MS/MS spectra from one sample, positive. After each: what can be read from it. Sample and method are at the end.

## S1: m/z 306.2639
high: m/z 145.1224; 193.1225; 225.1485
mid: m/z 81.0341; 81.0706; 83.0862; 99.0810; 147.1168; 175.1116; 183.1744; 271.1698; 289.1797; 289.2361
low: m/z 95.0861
Best ion formula, uncertain: C16H36NO4+. Some main peaks are unassigned, so the spectrum may be mixed. RT = 9.3 min

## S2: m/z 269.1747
high: m/z 109.0288 [C6H5O2+]; 163.1118 [C11H15O+]; 191.1068 [C12H15O2+]
mid: m/z 81.0705 [C6H9+]; 95.0497 [C6H7O+]; 95.0861 [C7H11+]; 109.1015 [C8H13+]; 121.1015 [C9H13+]; 135.1169 [C10H15+]; 145.1013 [C11H13+]; 173.0962 [C12H13O+]; 237.1486 [C14H21O3+]; 251.2006; 255.0652
Likely formula C15H24O4 ([M+H]+, ion C15H25O4+). Estimated probability 0.86. RT = 9.3 min

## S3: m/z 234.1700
high: m/z 125.0963 [C8H13O+]; 203.1279 [C10H19O4+]
mid: m/z 97.1017 [C7H13+]; 107.0859 [C8H11+]; 135.0806 [C9H11O+]; 153.0911 [C9H13O2+]
low: m/z 83.0862 [C6H11+]; 157.1224 [C9H17O2+]; 185.1172 [C10H17O3+]; 217.1435 [C11H21O4+]
[M+NH4]+ of C11H20O4; best candidate, uncertain: Dimethyl azelate, COC(=O)CCCCCCCC(=O)OC. Class: Fatty Acyls. Estimated probability 0.52. RT = 9.2 min.
Ranked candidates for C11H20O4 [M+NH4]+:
  52% Dimethyl azelate, COC(=O)CCCCCCCC(=O)OC
  6% 10-Methoxy-10-oxodecanoic acid, COC(=O)CCCCCCCCC(=O)O
  42% not listed

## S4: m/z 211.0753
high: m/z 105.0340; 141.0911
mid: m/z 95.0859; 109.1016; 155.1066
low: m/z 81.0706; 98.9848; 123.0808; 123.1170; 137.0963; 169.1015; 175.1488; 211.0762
Likely formula C14H10O2 ([M+H]+, ion C14H11O2+). RT = 9.8 min

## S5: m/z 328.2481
high: m/z 81.0706 [C6H9+]; 93.0702 [C7H9+]; 95.0862 [C7H11+]; 109.0892; 109.1013 [C8H13+]; 156.0479; 158.1178 [C8H16NO2+]; 195.1383 [C12H19O2+]; 211.1235; 212.1262; 239.1180; 240.1216; 283.1912 [C16H27O4+]; 328.2508 [C18H34NO4+ precursor]
Likely formula C18H33NO4 ([M+H]+, ion C18H34NO4+). A better scan would help confirm this. Estimated probability 0.74. RT = 10.1 min.
Ranked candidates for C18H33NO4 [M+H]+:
  8% 10-nitrooleic acid, CCCCCCCCC(=CCCCCCCCC(=O)O)[N+](=O)[O-]
  5% 9-nitrooctadecenoic acid, CCCCCCCCC=C(CCCCCCCC(=O)O)[N+](=O)[O-]
  87% not listed

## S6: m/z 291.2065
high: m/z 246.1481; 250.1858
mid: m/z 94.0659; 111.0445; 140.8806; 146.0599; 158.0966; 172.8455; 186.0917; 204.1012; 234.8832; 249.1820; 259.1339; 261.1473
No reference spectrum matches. Formula: undetermined. Losses from the precursor: C2H7N to 246.1481. Fragments with one fitting formula: 158.0966 C11H12N+, 111.0445 C6H7O2+. RT = 9.7 min

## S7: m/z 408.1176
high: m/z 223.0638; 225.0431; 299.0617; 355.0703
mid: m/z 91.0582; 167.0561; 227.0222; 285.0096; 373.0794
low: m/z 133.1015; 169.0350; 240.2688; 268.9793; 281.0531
Reads as siloxane background ion. Estimated probability 0.95. RT = 9.7 min

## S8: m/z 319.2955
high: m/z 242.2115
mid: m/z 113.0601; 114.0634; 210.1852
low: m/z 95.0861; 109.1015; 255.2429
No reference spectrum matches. Formula candidates: C17H39N2O3+, score 0.12. Fragments with one fitting formula: 113.0601 C6H9O2+, 95.0861 C7H11+. RT = 9.4 min

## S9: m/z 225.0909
high: m/z 197.0962 [C14H13O+]
mid: m/z 105.0339 [C7H5O+]; 149.1328; 165.0699 [C13H9+]; 169.1053; 225.0913 [C15H13O2+ precursor]
low: m/z 81.0705; 95.0135 [C5H3O2+]; 95.0861; 96.0165; 109.1015; 121.1014; 189.1639; 207.1174
[M+H-H2O]+ of C15H14O3; best candidate, uncertain: methyl 2-hydroxy-2,2-diphenylacetate, COC(=O)C(O)(c1ccccc1)c1ccccc1. Estimated probability 0.62. RT = 9.8 min.
Ranked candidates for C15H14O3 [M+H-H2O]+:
  62% methyl 2-hydroxy-2,2-diphenylacetate, COC(=O)C(O)(c1ccccc1)c1ccccc1
  38% not listed

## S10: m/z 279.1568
high: m/z 149.0234; 279.1578 [C14H24NaO4+ precursor]
mid: m/z 119.0859 [C9H11+]; 121.1014 [C9H13+]; 123.0808 [C8H11O+]; 145.1015 [C11H13+]; 159.1170 [C12H15+]; 161.1325 [C12H17+]; 163.1120 [C11H15O+]; 185.1326 [C14H17+]; 187.1117 [C13H15O+]; 219.1377 [C14H19O2+]; 247.1332; 261.1856
The ion is C14H24NaO4+. This ion alone may not settle the call. Estimated probability 0.94. RT = 9.3 min

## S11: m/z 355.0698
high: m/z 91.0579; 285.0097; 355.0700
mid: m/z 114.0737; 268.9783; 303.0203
Reads as siloxane background ion. A better scan would help confirm this. Estimated probability 0.93. RT = 9.6 min

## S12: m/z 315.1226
high: m/z 149.0598 [C9H9O2+ (*CCOC(=O)c1ccccc1)]
mid: m/z 105.0339 [C7H5O+ benzoyl]; 223.0635; 225.0428
low: m/z 299.0616
Likely Diethylene glycol dibenzoate, O=C(OCCOCCOC(=O)c1ccccc1)c1ccccc1 (C18H18O5, [M+H]+). A better scan would help confirm this. Estimated probability 0.78. RT = 9.9 min.
Ranked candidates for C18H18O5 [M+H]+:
  78% Diethylene glycol dibenzoate, O=C(OCCOCCOC(=O)c1ccccc1)c1ccccc1
  22% not listed

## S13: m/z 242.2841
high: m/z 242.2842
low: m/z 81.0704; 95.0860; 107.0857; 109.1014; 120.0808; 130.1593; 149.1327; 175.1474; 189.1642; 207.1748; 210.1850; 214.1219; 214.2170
Best ion formula, uncertain: C16H36N+. RT = 9.4 min

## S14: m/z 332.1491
high: m/z 149.0598 [C9H9O2+ (*CCOC(=O)c1ccccc1)]
mid: m/z 123.1171 [C9H15+]; 169.1226 [C10H17O2+]; 223.0637; 225.0432
low: m/z 81.0706 [C6H9+]; 91.0548 [C7H7+]; 93.0706 [C7H9+]; 105.0338 [C7H5O+ benzoyl]; 195.1380 [C12H19O2+]; 227.0234; 299.0614
Likely Diethylene glycol dibenzoate, O=C(OCCOCCOC(=O)c1ccccc1)c1ccccc1 (C18H18O5, [M+NH4]+). Estimated probability 0.71. RT = 10.0 min.
Ranked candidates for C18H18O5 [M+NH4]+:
  71% Diethylene glycol dibenzoate, O=C(OCCOCCOC(=O)c1ccccc1)c1ccccc1
  29% not listed

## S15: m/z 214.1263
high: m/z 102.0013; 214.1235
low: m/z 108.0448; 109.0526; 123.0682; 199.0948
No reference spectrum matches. Formula candidates: C11H20NOS+, score 0.80. Under C11H20NOS+: fragment formulas: 108.0448 C6H6NO+, 102.0013 C3H4NOS+. RT = 9.4 min

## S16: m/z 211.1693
high: m/z 81.0705 [C6H9+]; 95.0860 [C7H11+]; 109.1016 [C8H13+]; 175.1482 [C13H19+]
mid: m/z 83.0862 [C6H11+]; 93.0704 [C7H9+]; 97.0653 [C6H9O+]; 97.1016 [C7H13+]; 105.0703 [C8H9+]; 119.0858; 133.1013 [C10H13+]; 147.1169 [C11H15+]; 193.1587 [C13H21O+]; 211.1692 [C13H23O2+ precursor]
Likely the lipid FA 13:1;O (C13H24O3, [M+H-H2O]+). Estimated probability 0.72. RT = 9.3 min

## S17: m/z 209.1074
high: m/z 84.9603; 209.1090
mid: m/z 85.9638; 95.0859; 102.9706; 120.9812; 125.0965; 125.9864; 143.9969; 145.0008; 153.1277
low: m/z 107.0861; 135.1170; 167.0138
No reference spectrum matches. Formula: undetermined. Fragments with one fitting formula: 135.1170 C10H15+, 107.0861 C8H11+. RT = 9.5 min

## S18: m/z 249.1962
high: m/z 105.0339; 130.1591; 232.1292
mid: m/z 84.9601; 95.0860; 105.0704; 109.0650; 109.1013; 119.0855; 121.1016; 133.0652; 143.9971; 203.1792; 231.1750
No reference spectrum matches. Formula: undetermined. Fragments with one fitting formula: 130.1591 C8H20N+, 121.1016 C9H13+, 119.0855 C9H11+, 109.1013 C8H13+, 109.0650 C7H9O+, 105.0704 C8H9+, 95.0860 C7H11+. RT = 10.1 min

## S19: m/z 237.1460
high: m/z 107.0707 [C4H11O3+]; 196.1238; 237.1474 [C12H22NaO3+ precursor]
mid: m/z 89.0603; 95.0862 [C7H11+]; 109.1015 [C8H13+]; 121.1017 [C9H13+]; 145.1014 [C11H13+]; 159.1172 [C12H15+]; 161.1325 [C12H17+]; 177.1275 [C12H17O+]; 201.1642; 205.1227; 219.1743
Likely formula C12H22O3 ([M+Na]+, ion C12H22NaO3+). This ion alone may not settle the call. Estimated probability 0.93. RT = 9.4 min

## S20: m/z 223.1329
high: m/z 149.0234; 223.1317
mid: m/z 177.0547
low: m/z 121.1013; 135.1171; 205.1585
Likely formula C13H18O3 ([M+H]+, ion C13H19O3+). Some main peaks are unassigned, so the spectrum may be mixed. RT = 10.0 min

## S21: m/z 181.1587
high: m/z 181.1588 [C12H21O+ precursor]
mid: m/z 139.1119 [C9H15O+]; 140.0684
low: m/z 81.0705 [C6H9+]; 95.0860 [C7H11+]; 107.0858 [C8H11+]; 111.0807 [C7H11O+]; 116.9724; 121.1015 [C9H13+]; 123.0807 [C8H11O+]; 125.0965 [C8H13O+]; 139.9879; 153.1274 [C10H17O+]; 163.1486 [C12H19+]
The ion is C12H21O+. Estimated probability 1.00. RT = 10.0 min

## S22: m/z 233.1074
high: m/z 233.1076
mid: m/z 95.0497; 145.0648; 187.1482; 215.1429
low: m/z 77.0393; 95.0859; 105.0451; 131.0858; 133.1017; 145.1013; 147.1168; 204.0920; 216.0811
The ion is C16H13N2+. A better scan would help confirm this. RT = 10.1 min

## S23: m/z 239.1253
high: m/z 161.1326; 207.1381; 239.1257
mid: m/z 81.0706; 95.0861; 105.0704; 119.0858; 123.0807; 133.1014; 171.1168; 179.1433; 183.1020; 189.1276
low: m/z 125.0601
Best ion formula, uncertain: C11H20NaO4+. Some main peaks are unassigned, so the spectrum may be mixed. RT = 9.2 min

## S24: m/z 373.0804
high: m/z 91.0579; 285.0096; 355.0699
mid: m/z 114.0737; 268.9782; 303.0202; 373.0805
Reads as siloxane background ion. Estimated probability 0.95. RT = 9.6 min

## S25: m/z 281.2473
high: m/z 81.0705 [C6H9+]; 89.0239; 95.0860 [C7H11+]; 109.1016 [C8H13+]; 281.2477 [C18H33O2+ precursor]
mid: m/z 83.0862 [C6H11+]; 85.0654 [C5H9O+]; 90.0272; 107.0858 [C8H11+]; 121.1014 [C9H13+]; 123.1170 [C9H15+]; 135.1169 [C10H15+]; 161.1326; 263.2371 [C18H31O+]
The ion is C18H33O2+. Class: Fatty Acyls. Estimated probability 1.00. RT = 10.0 min

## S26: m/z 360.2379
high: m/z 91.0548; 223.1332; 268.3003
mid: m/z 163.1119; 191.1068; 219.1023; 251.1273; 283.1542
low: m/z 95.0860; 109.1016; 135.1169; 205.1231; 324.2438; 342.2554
Best ion formula, uncertain: C18H34NO6+. This ion alone may not settle the call. RT = 10.0 min

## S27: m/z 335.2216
high: m/z 213.1275; 245.1538 [C16H21O2+]; 303.1958 [C19H27O3+]
mid: m/z 85.0653 [C5H9O+]; 115.0757 [C6H11O2+]; 139.0756 [C8H11O2+]; 149.0962 [C10H13O+]; 187.1118 [C13H15O+]; 201.1276 [C14H17O+]; 233.1535 [C15H21O2+]; 285.1492; 285.1852 [C19H25O2+]; 303.1597; 335.2203 [C20H31O4+ precursor]
Likely formula C20H30O4 ([M+H]+, ion C20H31O4+). Estimated probability 0.84. RT = 9.2 min

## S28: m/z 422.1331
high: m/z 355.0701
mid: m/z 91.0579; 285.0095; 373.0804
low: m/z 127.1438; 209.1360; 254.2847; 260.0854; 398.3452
Reads as siloxane background ion. Estimated probability 0.95. RT = 9.6 min

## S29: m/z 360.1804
high: m/z 91.0548 [C7H7+]; 268.2998
low: m/z 179.8377; 180.0945; 251.1374; 279.7060
Best ion formula, uncertain: C20H26NO5+. A better scan would help confirm this. Estimated probability 0.84. RT = 9.9 min

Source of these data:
Source given for the study: environmental samples
Instrument: Q Exactive
Material: seawater dissolved organic matter
Setting: surface seawater, pier
Method: acidic mobile phase
Title: 2D-DOM I
